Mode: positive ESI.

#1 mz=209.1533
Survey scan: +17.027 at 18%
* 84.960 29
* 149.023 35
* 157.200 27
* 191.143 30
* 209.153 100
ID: Best ion formula, uncertain: C13H21O2+. A better scan would help confirm this. tR 8.4 min. CE 30.

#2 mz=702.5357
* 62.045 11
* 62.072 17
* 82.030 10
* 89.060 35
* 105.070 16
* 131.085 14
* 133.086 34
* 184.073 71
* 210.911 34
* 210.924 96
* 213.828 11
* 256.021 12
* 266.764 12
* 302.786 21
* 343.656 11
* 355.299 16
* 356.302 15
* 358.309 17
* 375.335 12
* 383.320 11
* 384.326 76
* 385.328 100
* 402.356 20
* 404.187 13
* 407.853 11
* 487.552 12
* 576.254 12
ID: Unassigned. The spectrum may be mixed. tR 8.4 min. CE 30.

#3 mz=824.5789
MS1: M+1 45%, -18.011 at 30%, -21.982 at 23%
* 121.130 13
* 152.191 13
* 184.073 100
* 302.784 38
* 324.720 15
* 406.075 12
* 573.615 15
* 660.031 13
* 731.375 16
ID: Tentatively the lipid PC 38:5;O (C46H82NO9P, [M+H]+). tR 8.4 min. CE 30.

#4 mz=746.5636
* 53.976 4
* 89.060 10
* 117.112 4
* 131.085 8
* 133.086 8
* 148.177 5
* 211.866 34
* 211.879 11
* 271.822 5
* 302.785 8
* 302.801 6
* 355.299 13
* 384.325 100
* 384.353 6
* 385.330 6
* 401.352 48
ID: No annotation. The spectrum may be mixed. tR 8.4 min. CE 30.

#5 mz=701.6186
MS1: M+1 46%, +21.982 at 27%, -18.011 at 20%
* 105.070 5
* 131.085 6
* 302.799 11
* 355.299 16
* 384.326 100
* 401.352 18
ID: Best ion formula, uncertain: C44H81N2O4+. tR 8.4 min. CE 30.

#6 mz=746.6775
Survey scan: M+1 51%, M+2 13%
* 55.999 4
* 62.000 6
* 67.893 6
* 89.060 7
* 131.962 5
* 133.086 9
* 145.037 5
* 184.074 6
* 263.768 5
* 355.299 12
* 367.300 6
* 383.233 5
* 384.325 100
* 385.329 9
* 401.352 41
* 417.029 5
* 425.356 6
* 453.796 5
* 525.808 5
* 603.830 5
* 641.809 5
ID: Formula candidates: C44H93NO5P+ (52% of fragment height). tR 8.4 min. CE 30.

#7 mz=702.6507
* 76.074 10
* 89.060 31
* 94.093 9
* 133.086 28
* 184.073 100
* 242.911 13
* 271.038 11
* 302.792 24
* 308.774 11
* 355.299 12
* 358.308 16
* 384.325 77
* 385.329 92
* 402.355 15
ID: Unassigned. The spectrum may be mixed. tR 8.4 min. CE 30.

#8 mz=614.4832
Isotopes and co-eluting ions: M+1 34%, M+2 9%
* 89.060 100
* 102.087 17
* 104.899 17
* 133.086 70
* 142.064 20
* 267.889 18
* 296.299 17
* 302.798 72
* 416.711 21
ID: Best ion formula, uncertain: C31H68NO10+. tR 8.4 min. CE 30.

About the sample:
MS platform: Thermo Q Exactive HF-X Orbitrap
Sample: run type: pooled QC; method: data-dependent MS2, positive mode; chromatography: Reversed phase; Thermo Accucore C30 (150 x 2.1mm,2.6um); material: Hep3B Cells
Dataset: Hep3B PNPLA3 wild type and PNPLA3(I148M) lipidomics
